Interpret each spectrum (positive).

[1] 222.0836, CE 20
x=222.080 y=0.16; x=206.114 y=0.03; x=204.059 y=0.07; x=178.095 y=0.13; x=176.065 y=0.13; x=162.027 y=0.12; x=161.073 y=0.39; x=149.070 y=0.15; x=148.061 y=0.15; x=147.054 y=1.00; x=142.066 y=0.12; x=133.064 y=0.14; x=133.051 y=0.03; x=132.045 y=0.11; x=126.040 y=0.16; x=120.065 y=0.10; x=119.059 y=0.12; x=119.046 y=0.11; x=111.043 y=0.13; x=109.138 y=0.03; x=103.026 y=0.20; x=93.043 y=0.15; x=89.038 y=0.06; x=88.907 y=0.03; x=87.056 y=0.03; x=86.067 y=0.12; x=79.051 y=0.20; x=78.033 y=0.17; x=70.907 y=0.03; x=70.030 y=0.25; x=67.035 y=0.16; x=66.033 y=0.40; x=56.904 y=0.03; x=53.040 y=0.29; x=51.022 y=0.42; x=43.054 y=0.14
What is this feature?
Precursor loses CO2 to 178.095, C2H5NO2 to 147.054, C5H7NO3 to 93.043. By mass alone: 70.030 C3H4NO+, 53.040 C4H5+, 43.054 C3H7+. Formula: undetermined. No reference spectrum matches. It comes off at 6.5 min.

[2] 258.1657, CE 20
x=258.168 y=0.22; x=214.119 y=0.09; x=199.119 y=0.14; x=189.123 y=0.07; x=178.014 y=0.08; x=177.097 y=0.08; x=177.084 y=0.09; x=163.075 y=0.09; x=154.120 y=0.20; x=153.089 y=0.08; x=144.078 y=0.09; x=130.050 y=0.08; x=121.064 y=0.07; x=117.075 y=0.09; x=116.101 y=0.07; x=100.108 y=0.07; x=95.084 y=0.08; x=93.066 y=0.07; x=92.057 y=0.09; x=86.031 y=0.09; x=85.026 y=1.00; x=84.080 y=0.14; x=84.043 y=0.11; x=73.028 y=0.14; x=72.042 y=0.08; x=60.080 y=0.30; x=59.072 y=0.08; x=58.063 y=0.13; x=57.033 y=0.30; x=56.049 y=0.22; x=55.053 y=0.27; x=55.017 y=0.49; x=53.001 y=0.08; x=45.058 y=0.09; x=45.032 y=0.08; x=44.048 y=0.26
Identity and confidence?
A weak lead: CAR 6:1, C13H23NO4, [M+H]+. This scan alone may not settle the call. Estimated probability 0.58. It comes off at 6.5 min.
Peak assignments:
  44.048: C2H6N+
  45.032: C2H5O+
  53.001: C3HO+
  55.017: C3H3O+
  55.053: C4H7+
  56.049: C3H6N+
  57.033: C3H5O+
  58.063: C3H8N+
  60.080: C3H10N+
  73.028: C3H5O2+
  84.043: C4H6NO+
  84.080: C5H10N+
  85.026: C4H5O2+
  95.084: C7H11+
  121.064: C8H9O+
  130.050: C5H8NO3+
  153.089: C9H13O2+
  154.120: C9H16NO+
  163.075: C10H11O2+ loss of C3H13NO2
  258.168: C13H24NO4+ precursor

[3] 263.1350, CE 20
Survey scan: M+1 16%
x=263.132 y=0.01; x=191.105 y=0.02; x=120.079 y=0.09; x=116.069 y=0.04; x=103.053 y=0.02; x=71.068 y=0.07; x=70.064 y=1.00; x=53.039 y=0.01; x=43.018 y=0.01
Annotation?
Tentatively Prolylyphenylalanine, O=C(O)C(Cc1ccccc1)NC(=O)C1CCCN1 or a related isomer (C14H18N2O3, [M+H]+). Class: Carboxylic acids and derivatives. Estimated probability 0.58. It comes off at 6.5 min.
Peak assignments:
  70.064: C4H8N+
  120.079: C8H10N+
Ranked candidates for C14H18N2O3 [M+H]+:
  Prolylyphenylalanine, O=C(O)C(Cc1ccccc1)NC(=O)C1CCCN1 0.58
  not listed 0.42

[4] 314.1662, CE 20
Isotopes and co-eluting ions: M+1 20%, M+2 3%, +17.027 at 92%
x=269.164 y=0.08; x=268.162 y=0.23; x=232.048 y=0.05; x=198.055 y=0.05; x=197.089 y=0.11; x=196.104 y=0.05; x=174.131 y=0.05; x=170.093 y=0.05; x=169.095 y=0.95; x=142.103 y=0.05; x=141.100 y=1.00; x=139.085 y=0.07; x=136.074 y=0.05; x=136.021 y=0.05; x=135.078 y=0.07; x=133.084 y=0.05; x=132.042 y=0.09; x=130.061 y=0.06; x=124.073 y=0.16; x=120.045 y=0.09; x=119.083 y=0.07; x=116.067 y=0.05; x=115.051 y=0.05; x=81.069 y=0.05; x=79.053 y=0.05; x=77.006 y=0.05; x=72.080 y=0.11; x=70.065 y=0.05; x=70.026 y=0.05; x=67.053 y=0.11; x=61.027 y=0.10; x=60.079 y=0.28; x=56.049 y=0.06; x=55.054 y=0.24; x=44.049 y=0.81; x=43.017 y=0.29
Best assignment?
Precursor loses CH2O2 to 268.162. By mass alone: 72.080 C4H10N+, 61.027 C2H5O2+, 60.079 C3H10N+, 56.049 C3H6N+, 55.054 C4H7+, 44.049 C2H6N+, 43.017 C2H3O+. Tentative formulas, best first: C14H24N3O5+ 0.11. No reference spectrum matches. It comes off at 6.5 min.

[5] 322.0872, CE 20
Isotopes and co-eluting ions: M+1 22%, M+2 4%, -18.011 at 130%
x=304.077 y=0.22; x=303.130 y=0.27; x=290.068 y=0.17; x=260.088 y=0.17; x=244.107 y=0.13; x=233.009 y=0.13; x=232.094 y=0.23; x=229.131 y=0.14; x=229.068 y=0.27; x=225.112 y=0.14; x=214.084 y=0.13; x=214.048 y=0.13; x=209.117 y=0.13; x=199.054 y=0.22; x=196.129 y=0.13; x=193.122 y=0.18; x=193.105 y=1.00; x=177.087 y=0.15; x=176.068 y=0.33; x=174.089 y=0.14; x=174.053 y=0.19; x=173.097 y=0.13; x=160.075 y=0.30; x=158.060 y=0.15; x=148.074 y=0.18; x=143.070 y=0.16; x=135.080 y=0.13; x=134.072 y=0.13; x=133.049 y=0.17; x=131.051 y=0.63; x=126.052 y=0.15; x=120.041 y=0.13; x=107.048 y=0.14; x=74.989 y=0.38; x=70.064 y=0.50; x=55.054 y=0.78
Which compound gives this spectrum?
Precursor loses H2O to 304.077. By mass alone: 70.064 C4H8N+, 55.054 C4H7+. Often a marker: 70.064 (proline immonium); isomers are possible. Tentative formulas, best first: C11H20N3O4S2+ 0.10. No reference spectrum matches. It comes off at 6.6 min.

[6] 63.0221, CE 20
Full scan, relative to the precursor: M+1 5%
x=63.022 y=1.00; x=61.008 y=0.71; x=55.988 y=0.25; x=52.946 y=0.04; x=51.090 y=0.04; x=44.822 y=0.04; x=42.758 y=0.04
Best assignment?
Best ion formula, uncertain: C5H3+. Possibly formed in the source. It comes off at 6.6 min.

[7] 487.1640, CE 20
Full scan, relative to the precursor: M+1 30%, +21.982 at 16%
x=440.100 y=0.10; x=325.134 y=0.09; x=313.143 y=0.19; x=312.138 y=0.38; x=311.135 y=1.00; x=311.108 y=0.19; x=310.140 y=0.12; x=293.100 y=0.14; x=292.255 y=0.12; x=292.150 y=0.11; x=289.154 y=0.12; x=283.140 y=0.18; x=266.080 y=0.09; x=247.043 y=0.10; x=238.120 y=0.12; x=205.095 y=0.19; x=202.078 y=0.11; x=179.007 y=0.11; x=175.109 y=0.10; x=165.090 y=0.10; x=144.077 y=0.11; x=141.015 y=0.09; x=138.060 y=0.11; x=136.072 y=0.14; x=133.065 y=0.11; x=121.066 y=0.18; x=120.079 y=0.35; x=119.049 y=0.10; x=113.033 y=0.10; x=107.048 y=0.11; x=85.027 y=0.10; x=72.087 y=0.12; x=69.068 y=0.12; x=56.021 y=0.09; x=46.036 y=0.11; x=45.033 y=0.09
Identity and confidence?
Precursor loses C6H8O6 to 311.135. By mass alone: 113.033 C4H5N2O2+, 69.068 C5H9+, 45.033 C2H5O+. Tentative formulas, best first: C19H27N4O11+ 0.14. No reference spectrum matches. It comes off at 6.8 min.

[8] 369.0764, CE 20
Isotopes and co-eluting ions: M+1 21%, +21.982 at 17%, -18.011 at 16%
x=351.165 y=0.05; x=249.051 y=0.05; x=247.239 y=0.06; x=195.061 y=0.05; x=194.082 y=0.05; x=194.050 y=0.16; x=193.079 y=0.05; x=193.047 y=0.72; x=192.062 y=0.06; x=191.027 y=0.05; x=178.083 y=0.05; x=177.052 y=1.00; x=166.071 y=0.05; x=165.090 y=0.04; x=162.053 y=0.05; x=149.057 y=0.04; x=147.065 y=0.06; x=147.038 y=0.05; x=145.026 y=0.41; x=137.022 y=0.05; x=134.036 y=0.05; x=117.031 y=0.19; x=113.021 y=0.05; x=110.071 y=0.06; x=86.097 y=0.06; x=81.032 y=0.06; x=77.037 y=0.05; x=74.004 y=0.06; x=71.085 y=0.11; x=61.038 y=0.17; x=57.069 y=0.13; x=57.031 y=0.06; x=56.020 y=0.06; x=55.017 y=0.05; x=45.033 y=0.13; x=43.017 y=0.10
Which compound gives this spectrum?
Precursor loses C6H8O6 to 193.047. By mass alone: 86.097 C5H12N+, 71.085 C5H11+, 57.069 C4H9+, 55.017 C3H3O+, 45.033 C2H5O+, 43.017 C2H3O+. Formula: undetermined. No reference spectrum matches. It comes off at 6.8 min.

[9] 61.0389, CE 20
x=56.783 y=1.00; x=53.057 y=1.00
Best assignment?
Composition CH5N2O+; not identified further. This scan alone may not settle the call. It comes off at 6.8 min.

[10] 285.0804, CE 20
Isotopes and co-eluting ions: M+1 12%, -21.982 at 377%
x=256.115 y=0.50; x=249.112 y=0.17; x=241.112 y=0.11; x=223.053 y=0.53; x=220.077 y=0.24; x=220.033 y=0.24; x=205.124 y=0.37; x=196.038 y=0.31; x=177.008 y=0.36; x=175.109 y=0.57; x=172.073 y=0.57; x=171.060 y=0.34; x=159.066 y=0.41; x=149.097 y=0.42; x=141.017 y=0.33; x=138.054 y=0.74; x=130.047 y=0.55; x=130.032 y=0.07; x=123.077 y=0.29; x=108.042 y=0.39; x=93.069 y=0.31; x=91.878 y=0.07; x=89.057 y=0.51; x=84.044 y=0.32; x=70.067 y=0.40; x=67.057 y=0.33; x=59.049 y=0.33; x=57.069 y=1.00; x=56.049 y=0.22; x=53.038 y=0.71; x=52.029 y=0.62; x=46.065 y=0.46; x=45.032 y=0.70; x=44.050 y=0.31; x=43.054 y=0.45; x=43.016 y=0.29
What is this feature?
Precursor loses SO3 to 205.124. By mass alone: 70.067 C4H8N+, 59.049 C3H7O+, 57.069 C4H9+, 56.049 C3H6N+, 46.065 C2H8N+, 45.032 C2H5O+, 44.050 C2H6N+, 43.054 C3H7+, 43.016 C2H3O+. Often a marker: 70.067 (proline immonium); isomers are possible. Formula: undetermined. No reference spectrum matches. It comes off at 6.8 min.

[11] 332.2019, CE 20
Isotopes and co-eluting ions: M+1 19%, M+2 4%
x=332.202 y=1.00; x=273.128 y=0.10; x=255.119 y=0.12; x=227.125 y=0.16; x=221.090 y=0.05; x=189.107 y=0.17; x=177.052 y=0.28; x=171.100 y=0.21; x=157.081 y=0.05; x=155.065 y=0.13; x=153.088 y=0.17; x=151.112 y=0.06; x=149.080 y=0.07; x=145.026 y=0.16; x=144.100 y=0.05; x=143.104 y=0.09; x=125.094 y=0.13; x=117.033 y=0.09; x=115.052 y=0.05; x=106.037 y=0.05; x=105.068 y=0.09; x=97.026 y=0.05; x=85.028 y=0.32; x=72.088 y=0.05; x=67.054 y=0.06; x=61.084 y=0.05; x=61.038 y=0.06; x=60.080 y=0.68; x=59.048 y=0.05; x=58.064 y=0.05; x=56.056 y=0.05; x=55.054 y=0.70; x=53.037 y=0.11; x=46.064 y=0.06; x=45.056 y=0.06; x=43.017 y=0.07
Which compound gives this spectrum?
Probably CAR 9:1;O2, C16H29NO6, as [M+H]+. Estimated probability 0.79. It comes off at 6.8 min.
Peak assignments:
  43.017: C2H3O+
  46.064: C2H8N+
  53.037: C4H5+
  55.054: C4H7+
  58.064: C3H8N+
  59.048: C3H7O+
  60.080: C3H10N+
  67.054: C5H7+
  85.028: C4H5O2+
  97.026: C5H5O2+
  105.068: C8H9+
  117.033: C8H5O+
  125.094: C8H13O+
  143.104: C8H15O2+
  144.100: C7H14NO2+
  145.026: C9H5O2+
  149.080: C6H13O4+
  151.112: C10H15O+
  171.100: C9H15O3+
  177.052: C10H9O3+
  227.125: C12H19O4+
  255.119: C13H19O5+ loss of C3H11NO
  332.202: C16H30NO6+ precursor

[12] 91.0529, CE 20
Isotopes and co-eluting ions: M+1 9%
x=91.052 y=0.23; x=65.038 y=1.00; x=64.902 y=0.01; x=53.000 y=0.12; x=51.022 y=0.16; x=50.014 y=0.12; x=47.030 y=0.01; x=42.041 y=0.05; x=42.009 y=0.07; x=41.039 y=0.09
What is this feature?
Best ion formula, uncertain: C7H7+. Possibly formed in the source. Estimated probability 0.89. It comes off at 6.9 min.
Peak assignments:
  41.039: C3H5+ loss of C4H2
  51.022: C4H3+ loss of C3H4
  65.038: C5H5+ loss of C2H2

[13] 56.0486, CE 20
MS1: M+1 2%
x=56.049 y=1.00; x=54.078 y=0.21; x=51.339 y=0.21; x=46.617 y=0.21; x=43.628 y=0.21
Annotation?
Best ion formula, uncertain: C3H6N+. Possibly formed in the source. It comes off at 6.9 min.

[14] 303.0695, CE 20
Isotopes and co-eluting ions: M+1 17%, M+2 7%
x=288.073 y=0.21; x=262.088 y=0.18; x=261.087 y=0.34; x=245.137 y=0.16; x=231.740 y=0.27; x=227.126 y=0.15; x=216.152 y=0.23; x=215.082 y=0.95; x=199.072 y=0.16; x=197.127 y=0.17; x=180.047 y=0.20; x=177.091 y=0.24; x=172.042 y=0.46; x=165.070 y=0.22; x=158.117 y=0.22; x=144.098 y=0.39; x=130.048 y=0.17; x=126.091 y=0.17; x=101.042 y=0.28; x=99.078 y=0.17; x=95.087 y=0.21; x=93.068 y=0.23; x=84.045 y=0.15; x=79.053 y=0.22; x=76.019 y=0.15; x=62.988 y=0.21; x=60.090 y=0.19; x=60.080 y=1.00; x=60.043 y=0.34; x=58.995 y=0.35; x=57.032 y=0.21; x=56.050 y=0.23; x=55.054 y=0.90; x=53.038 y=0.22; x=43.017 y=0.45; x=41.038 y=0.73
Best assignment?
By mass alone: 95.087 C7H11+, 84.045 C4H6NO+, 60.080 C3H10N+, 60.043 C2H6NO+, 57.032 C3H5O+, 56.050 C3H6N+, 55.054 C4H7+, 43.017 C2H3O+, 41.038 C3H5+. Formula: undetermined. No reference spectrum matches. It comes off at 6.9 min.

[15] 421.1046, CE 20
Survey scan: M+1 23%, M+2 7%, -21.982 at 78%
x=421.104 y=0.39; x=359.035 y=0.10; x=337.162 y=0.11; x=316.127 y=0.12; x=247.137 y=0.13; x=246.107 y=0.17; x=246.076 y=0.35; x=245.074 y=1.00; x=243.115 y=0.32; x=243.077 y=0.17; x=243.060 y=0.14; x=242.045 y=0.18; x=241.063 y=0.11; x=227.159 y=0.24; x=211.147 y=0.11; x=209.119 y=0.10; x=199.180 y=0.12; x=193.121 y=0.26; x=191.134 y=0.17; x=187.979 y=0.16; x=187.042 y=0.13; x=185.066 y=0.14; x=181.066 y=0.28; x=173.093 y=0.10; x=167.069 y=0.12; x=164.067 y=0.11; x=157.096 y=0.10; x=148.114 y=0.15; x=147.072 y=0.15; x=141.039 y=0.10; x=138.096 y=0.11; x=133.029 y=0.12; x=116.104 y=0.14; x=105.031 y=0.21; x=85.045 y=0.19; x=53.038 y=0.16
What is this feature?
Composition C18H22NaO10+; not identified further. This ion alone may not settle the call. It comes off at 7.0 min.

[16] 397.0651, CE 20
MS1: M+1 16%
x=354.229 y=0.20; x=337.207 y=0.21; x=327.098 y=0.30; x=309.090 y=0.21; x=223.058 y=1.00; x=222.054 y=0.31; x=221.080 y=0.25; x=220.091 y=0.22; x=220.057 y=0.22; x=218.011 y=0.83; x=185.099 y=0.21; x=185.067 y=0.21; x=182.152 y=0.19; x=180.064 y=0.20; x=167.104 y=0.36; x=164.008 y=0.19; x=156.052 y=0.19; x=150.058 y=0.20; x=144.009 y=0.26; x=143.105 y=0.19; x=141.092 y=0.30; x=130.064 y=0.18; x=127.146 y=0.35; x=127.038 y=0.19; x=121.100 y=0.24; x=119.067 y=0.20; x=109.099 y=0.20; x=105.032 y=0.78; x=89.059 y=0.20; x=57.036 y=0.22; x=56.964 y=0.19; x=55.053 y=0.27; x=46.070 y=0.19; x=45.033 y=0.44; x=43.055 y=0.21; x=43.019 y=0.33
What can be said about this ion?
By mass alone: 127.146 C9H19+, 89.059 C4H9O2+, 55.053 C4H7+, 45.033 C2H5O+, 43.055 C3H7+, 43.019 C2H3O+. Often a marker: 89.059 (polyethylene glycol unit); isomers are possible. Formula: undetermined. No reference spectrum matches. It comes off at 7.1 min.

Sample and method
Source: Homo sapiens
MS platform: Bruker TIMS tof MS
Study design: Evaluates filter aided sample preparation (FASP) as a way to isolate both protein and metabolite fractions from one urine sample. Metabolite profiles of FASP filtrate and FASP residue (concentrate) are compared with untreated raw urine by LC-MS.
Extract: FASP filtrate
Material: urine
Sample: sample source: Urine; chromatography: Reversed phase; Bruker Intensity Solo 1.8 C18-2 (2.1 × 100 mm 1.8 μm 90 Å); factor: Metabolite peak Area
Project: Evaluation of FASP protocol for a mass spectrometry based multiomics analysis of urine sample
